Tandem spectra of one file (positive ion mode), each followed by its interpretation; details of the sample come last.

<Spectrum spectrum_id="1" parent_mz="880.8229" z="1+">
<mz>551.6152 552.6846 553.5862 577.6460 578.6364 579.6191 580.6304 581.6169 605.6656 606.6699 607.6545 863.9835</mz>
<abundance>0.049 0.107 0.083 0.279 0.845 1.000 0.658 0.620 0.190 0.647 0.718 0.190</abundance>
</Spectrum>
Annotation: Ion formula C55H108NO6+; adduct and structure open. The selected precursor is its M+2 isotope peak. Eluted at 71.8 min.

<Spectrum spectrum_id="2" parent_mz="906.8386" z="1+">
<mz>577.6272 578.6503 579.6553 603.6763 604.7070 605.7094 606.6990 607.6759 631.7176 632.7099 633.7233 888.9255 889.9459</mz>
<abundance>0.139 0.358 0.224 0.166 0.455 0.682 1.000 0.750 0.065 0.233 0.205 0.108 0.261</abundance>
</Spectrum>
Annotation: Ion formula probably C57H110NO6+. The selected precursor is its M+2 isotope peak. Eluted at 71.8 min.

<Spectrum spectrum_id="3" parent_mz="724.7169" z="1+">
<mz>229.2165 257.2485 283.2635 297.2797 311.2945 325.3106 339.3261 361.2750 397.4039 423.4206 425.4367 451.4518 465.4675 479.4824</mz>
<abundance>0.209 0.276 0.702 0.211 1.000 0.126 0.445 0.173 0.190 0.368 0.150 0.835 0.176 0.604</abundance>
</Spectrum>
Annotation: Ion formula probably C46H94NO4+. Eluted at 71.8 min.

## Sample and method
Organism: Homo sapiens
MS platform: LTQ Orbitrap Velos
Sample metadata: material: Calu-3 2B4 cells; time: 12 hours; treatment: icMERS-CoV infection; method: lipidomics, positive mode
Data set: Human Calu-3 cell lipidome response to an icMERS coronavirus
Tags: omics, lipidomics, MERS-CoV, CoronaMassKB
